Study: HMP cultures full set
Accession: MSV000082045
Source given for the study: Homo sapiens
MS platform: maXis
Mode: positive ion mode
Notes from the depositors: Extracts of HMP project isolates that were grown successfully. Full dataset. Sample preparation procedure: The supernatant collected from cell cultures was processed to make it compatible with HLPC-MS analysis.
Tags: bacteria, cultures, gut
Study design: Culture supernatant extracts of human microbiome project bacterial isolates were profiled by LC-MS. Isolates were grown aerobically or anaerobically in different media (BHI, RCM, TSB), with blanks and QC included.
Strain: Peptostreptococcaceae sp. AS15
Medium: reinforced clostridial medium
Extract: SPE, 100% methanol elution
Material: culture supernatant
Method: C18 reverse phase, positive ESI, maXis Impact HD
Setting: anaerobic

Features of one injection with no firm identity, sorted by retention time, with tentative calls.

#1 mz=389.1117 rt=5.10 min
MZ=97.9926|INT=13;MZ=149.0413|INT=12 [C6H7F2O2+];MZ=167.0566|INT=49 [C8H9NO3+•];MZ=191.0029|INT=18;MZ=192.0263|INT=11;MZ=193.0207|INT=11;MZ=209.0063|INT=29;MZ=210.0003|INT=12;MZ=223.0651|INT=77 [C14H8FN2+ (loss of C6H8F2O3)];MZ=225.0450|INT=100;
MZ=227.0301|INT=23;MZ=267.9991|INT=16;MZ=283.0311|INT=25;MZ=299.0610|INT=48
Call: Best ion formula, uncertain: C20H16F3N2O3+. This scan alone may not settle the call. Confidence 0.84.

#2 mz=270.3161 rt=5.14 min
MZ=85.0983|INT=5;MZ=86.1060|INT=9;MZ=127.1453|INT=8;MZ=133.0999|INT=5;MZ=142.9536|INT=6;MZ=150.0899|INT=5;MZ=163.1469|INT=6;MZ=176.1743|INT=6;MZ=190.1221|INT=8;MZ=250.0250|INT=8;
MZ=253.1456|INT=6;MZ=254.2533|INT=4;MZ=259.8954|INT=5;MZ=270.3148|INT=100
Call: Best ion formula, uncertain: C18H40N+.

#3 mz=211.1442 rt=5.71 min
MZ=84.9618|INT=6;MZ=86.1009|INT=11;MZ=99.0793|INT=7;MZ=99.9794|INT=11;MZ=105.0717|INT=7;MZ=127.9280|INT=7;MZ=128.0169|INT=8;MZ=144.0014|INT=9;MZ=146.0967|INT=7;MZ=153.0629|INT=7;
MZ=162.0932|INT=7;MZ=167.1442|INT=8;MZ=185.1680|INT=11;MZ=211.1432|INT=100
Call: Ion formula C11H19N2O2+; adduct and structure open. This scan alone may not settle the call.

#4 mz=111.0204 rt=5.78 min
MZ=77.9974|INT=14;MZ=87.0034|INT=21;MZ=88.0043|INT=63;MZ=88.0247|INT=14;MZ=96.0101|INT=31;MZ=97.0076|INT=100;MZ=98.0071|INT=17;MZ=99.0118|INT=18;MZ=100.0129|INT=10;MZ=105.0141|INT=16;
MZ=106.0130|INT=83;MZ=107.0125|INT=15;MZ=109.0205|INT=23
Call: Ion formula C2H8O3P+; adduct and structure open. This scan alone may not settle the call. Some main peaks are unassigned, so the spectrum may be mixed.

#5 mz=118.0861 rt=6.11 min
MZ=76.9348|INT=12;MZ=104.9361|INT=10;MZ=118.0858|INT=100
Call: Best ion formula, uncertain: C5H12NO2+. This scan alone may not settle the call.

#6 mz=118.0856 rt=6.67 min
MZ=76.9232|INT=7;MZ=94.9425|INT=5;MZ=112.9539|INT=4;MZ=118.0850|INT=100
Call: Best ion formula, uncertain: C5H12NO2+. This scan alone may not settle the call.

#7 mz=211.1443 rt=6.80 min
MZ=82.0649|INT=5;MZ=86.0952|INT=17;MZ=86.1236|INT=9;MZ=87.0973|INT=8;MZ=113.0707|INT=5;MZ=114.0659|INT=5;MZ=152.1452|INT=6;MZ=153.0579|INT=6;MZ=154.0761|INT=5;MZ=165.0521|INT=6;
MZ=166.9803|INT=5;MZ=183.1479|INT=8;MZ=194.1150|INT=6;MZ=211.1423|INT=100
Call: Ion C11H19N2O2+, likely [M+H]+ of C11H18N2O2; structure open.

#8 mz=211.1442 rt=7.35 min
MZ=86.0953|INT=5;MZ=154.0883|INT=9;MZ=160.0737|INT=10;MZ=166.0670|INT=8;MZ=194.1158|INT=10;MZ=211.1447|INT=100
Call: Ion C11H19N2O2+, likely [M+H]+ of C11H18N2O2; structure open.
